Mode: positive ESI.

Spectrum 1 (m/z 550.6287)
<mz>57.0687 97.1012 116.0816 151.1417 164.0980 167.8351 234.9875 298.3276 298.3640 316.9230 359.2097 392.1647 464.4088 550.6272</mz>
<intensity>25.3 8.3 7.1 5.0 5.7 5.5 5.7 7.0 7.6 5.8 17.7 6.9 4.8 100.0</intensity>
Peaks explained: 97.1012 C7H13+, 57.0687 C4H9+. Tentative composition C38H80N+. RT = 7.9 min

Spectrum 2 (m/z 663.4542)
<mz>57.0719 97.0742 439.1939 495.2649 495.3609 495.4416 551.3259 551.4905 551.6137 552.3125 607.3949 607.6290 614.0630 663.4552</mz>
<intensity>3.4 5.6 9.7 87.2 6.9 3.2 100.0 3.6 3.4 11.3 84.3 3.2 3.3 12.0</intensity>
Likely Tris(2,4-di-tert-butylphenyl)phosphate, CC(C)(C)c1ccc(OP(=O)(Oc2ccc(C(C)(C)C)cc2C(C)(C)C)Oc2ccc(C(C)(C)C)cc2C(C)(C)C)c(C(C)(C)C)c1 (C42H63O4P, [M+H]+). This scan alone may not settle the call. Confidence 0.74. RT = 7.7 min.
Possible structures for C42H63O4P [M+H]+ (probability): Tris(2,4-di-tert-butylphenyl)phosphate, CC(C)(C)c1ccc(OP(=O)(Oc2ccc(C(C)(C)C)cc2C(C)(C)C)Oc2ccc(C(C)(C)C)cc2C(C)(C)C)c(C(C)(C)C)c1 (0.74); tris(3,5-ditert-butylphenyl) phosphate, CC(C)(C)c1cc(OP(=O)(Oc2cc(C(C)(C)C)cc(C(C)(C)C)c2)Oc2cc(C(C)(C)C)cc(C(C)(C)C)c2)cc(C(C)(C)C)c1 (0.04); none of these (0.22)

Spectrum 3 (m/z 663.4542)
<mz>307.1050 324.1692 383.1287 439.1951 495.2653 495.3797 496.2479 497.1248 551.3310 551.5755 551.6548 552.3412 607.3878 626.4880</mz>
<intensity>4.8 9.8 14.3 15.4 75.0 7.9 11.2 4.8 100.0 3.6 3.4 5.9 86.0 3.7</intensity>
Ion formula C42H64O4P+; adduct and structure open. This scan alone may not settle the call. Confidence 0.97. RT = 8.1 min

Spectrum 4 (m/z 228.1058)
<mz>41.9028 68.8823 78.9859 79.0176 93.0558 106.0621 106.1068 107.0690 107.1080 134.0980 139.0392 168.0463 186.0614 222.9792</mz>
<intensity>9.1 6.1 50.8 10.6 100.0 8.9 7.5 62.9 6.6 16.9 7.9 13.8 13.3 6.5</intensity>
Tentative composition C11H18NO2S+. This spectrum alone may not be enough to confirm it. RT = 8.6 min

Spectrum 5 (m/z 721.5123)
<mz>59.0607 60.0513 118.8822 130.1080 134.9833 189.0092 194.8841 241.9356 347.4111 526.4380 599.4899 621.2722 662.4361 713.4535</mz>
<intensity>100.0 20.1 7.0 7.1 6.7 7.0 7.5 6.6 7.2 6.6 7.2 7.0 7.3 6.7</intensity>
By mass alone: 59.0607 C2H7N2+. RT = 8.0 min

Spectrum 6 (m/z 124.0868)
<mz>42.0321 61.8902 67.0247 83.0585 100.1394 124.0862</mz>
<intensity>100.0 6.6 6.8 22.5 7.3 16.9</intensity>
Likely 3,3'-Iminobispropanenitrile, N#CCCNCCC#N (C6H9N3, [M+H]+). Much of the strong signal is not assigned to this ion. RT = 8.6 min

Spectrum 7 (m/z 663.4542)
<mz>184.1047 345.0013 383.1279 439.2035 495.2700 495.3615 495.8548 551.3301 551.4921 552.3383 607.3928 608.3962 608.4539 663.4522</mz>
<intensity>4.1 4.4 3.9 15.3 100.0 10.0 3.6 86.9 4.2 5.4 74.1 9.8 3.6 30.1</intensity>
Ion formula C42H64O4P+; adduct and structure open. This scan alone may not settle the call. RT = 9.0 min

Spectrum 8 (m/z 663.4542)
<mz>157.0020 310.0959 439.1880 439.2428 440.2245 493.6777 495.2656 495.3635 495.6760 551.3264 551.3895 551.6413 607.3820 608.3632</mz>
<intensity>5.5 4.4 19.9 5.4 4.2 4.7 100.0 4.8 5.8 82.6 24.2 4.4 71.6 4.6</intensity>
Likely Tris(2,4-di-tert-butylphenyl)phosphate, CC(C)(C)c1ccc(OP(=O)(Oc2ccc(C(C)(C)C)cc2C(C)(C)C)Oc2ccc(C(C)(C)C)cc2C(C)(C)C)c(C(C)(C)C)c1 (C42H63O4P, [M+H]+). This scan alone may not settle the call. Confidence 0.74. RT = 7.9 min.
Possible structures for C42H63O4P [M+H]+ (probability): Tris(2,4-di-tert-butylphenyl)phosphate, CC(C)(C)c1ccc(OP(=O)(Oc2ccc(C(C)(C)C)cc2C(C)(C)C)Oc2ccc(C(C)(C)C)cc2C(C)(C)C)c(C(C)(C)C)c1 (0.74); tris(3,5-ditert-butylphenyl) phosphate, CC(C)(C)c1cc(OP(=O)(Oc2cc(C(C)(C)C)cc(C(C)(C)C)c2)Oc2cc(C(C)(C)C)cc(C(C)(C)C)c2)cc(C(C)(C)C)c1 (0.04); none of these (0.22)

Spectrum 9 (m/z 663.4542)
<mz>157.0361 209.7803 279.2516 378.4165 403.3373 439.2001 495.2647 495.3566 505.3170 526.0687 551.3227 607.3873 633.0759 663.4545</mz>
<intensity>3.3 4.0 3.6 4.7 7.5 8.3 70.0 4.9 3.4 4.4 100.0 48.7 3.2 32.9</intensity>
Ion formula C42H64O4P+; adduct and structure open. This scan alone may not settle the call. Confidence 0.98. RT = 8.8 min

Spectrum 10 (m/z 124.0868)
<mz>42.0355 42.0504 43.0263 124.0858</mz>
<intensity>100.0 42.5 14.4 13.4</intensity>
Tentative composition C6H10N3+. Much of the strong signal is not assigned to this ion. RT = 7.8 min

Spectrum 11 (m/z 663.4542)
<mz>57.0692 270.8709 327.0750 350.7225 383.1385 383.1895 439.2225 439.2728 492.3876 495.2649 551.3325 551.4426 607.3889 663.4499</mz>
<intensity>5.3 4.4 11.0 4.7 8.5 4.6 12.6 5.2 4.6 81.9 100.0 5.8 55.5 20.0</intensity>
Ion formula C42H64O4P+; adduct and structure open. This scan alone may not settle the call. Confidence 0.97. RT = 8.5 min

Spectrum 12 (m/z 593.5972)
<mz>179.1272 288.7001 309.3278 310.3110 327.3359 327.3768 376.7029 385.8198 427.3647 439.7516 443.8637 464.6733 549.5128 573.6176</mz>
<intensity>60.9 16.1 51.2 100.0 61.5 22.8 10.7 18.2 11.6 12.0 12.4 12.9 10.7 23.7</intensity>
Tentative composition C38H77N2O2+. RT = 7.7 min

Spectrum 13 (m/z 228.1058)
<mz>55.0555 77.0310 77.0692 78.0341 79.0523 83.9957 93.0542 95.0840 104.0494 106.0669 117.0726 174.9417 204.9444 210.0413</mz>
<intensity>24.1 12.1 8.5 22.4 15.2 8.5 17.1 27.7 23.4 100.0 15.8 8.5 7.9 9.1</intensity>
Ion formula C11H18NO2S+; adduct and structure open. This scan alone may not settle the call. Much of the strong signal is not assigned to this ion. RT = 8.2 min

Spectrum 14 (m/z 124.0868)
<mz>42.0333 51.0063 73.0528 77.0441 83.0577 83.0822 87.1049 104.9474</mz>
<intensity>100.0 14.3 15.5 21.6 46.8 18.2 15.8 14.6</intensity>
Tentative composition C6H10N3+. Much of the strong signal is not assigned to this ion. RT = 7.6 min

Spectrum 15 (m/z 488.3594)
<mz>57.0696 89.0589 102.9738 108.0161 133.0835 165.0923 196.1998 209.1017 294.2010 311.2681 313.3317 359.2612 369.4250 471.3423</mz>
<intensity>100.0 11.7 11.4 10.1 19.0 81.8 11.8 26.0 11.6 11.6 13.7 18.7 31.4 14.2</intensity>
Fragments: 209.1017 C8H17O6+, 57.0696 C4H9+. Tentative composition C26H50NO7+. RT = 8.2 min

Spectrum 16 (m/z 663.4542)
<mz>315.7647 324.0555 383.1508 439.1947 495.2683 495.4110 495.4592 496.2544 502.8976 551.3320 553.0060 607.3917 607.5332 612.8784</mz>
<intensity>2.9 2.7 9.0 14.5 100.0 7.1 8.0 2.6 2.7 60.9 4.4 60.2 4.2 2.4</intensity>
Ion formula C42H64O4P+; adduct and structure open. This scan alone may not settle the call. RT = 9.3 min

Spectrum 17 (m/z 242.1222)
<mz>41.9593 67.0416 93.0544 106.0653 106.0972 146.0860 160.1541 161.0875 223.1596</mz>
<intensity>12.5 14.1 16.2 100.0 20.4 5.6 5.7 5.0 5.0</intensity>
By mass alone: 106.0972 C3H12N3O+, 106.0653 C7H8N+, 93.0544 C3H9O3+. RT = 8.7 min

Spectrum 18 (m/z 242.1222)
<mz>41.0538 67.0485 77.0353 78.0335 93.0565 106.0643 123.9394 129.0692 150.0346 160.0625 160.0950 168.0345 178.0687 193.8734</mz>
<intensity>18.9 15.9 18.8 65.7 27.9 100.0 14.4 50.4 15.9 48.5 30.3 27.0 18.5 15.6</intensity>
By mass alone: 78.0335 C5H4N+. RT = 7.9 min

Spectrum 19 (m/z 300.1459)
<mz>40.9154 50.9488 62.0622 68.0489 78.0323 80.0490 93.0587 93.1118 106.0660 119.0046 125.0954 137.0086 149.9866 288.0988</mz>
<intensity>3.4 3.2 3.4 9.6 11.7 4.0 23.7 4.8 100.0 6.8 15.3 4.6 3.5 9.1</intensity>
By mass alone: 125.0954 C8H13O+, 68.0489 C4H6N+. RT = 8.2 min

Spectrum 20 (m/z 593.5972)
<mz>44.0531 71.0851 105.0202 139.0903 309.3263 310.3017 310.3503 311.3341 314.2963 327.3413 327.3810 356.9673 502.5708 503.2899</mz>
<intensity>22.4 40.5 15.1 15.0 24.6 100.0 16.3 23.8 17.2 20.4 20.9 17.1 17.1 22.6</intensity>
Tentative composition C38H77N2O2+. This scan alone may not settle the call. Much of the strong signal is not assigned to this ion. RT = 7.5 min

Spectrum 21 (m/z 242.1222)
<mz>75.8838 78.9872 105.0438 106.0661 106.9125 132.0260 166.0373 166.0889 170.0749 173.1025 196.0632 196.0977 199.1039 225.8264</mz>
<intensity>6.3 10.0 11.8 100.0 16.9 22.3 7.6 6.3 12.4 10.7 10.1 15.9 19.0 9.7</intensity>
Tentative composition C12H20NO2S+. This scan alone may not settle the call. RT = 9.0 min

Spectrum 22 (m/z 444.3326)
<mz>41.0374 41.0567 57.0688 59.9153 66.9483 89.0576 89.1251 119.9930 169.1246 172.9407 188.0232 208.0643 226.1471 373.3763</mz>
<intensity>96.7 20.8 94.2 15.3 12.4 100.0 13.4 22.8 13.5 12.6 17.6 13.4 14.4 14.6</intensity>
Tentative composition C24H46NO6+. Much of the strong signal is not assigned to this ion. RT = 8.7 min

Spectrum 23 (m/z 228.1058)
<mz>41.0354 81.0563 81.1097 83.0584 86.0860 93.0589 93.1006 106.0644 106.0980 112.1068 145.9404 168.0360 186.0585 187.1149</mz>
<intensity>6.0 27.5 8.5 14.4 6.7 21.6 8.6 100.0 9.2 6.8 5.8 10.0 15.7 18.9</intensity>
Likely formula C11H17NO2S ([M+H]+, ion C11H18NO2S+). This scan alone may not settle the call. Confidence 0.87. RT = 8.4 min

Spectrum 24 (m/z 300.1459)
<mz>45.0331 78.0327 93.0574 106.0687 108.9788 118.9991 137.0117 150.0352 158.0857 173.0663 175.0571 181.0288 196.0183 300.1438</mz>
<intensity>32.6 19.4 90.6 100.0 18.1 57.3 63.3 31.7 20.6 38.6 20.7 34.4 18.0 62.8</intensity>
By mass alone: 45.0331 C2H5O+. RT = 7.6 min

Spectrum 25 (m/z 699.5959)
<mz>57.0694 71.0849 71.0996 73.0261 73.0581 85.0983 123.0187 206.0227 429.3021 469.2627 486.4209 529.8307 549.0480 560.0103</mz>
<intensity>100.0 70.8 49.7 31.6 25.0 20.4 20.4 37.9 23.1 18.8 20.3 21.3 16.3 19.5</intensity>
By mass alone: 123.0187 C5H3N2O2+, 71.0849 C5H11+, 57.0694 C4H9+. RT = 8.9 min

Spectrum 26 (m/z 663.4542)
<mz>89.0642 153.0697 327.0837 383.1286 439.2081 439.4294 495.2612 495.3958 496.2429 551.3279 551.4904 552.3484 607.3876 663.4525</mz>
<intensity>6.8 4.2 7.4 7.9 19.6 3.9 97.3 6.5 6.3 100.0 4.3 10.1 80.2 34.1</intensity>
[M+H]+ of C42H63O4P; a weak lead is Tris(2,4-di-tert-butylphenyl)phosphate, CC(C)(C)c1ccc(OP(=O)(Oc2ccc(C(C)(C)C)cc2C(C)(C)C)Oc2ccc(C(C)(C)C)cc2C(C)(C)C)c(C(C)(C)C)c1 or something close to it. This scan alone may not settle the call. Confidence 0.69. RT = 7.6 min.
Possible structures for C42H63O4P [M+H]+ (probability): Tris(2,4-di-tert-butylphenyl)phosphate, CC(C)(C)c1ccc(OP(=O)(Oc2ccc(C(C)(C)C)cc2C(C)(C)C)Oc2ccc(C(C)(C)C)cc2C(C)(C)C)c(C(C)(C)C)c1 (0.38); tris(2,3-ditert-butylphenyl) phosphate, CC(C)(C)c1cccc(OP(=O)(Oc2cccc(C(C)(C)C)c2C(C)(C)C)Oc2cccc(C(C)(C)C)c2C(C)(C)C)c1C(C)(C)C (0.04); none of these (0.58)

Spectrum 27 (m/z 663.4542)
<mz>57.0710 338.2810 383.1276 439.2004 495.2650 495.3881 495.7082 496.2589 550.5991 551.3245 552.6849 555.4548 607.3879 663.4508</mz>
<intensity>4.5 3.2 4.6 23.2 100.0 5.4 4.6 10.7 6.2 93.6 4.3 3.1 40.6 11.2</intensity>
Fragment formulas: 607.3879 C38H56O4P+, 495.2650 C30H40O4P+, 439.2004 C26H32O4P+. Likely Tris(2,4-di-tert-butylphenyl)phosphate, CC(C)(C)c1ccc(OP(=O)(Oc2ccc(C(C)(C)C)cc2C(C)(C)C)Oc2ccc(C(C)(C)C)cc2C(C)(C)C)c(C(C)(C)C)c1 (C42H63O4P, [M+H]+). Likely class: Organic phosphoric acids and derivatives. Confidence 0.77. RT = 8.7 min.
Possible structures for C42H63O4P [M+H]+ (probability): Tris(2,4-di-tert-butylphenyl)phosphate, CC(C)(C)c1ccc(OP(=O)(Oc2ccc(C(C)(C)C)cc2C(C)(C)C)Oc2ccc(C(C)(C)C)cc2C(C)(C)C)c(C(C)(C)C)c1 (0.77); tris(3,5-ditert-butylphenyl) phosphate, CC(C)(C)c1cc(OP(=O)(Oc2cc(C(C)(C)C)cc(C(C)(C)C)c2)Oc2cc(C(C)(C)C)cc(C(C)(C)C)c2)cc(C(C)(C)C)c1 (0.04); none of these (0.19)

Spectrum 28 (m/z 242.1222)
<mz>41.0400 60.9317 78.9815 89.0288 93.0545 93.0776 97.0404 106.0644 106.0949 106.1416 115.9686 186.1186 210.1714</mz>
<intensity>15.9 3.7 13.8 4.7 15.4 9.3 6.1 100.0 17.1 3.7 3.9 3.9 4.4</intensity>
Tentative composition C12H20NO2S+. This scan alone may not settle the call. Confidence 0.76. RT = 8.9 min

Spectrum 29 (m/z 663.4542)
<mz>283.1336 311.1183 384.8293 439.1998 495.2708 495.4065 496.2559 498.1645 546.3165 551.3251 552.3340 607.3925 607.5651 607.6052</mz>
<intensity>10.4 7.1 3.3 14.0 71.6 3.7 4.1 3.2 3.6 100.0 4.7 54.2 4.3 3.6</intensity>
Ion formula C42H64O4P+; adduct and structure open. This scan alone may not settle the call. RT = 8.3 min

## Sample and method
Source: Rattus norvegicus
Treatment: control diet (Amioca starch, no resistant starch)
Material: plasma
Group: pooled sample per diet group
Method: lipidomics CSH MS/MS positive
Project: Metabolomics Workbench ST000343 - GNPS - Modification of metabolites by gut microbiota in response to diet
Repository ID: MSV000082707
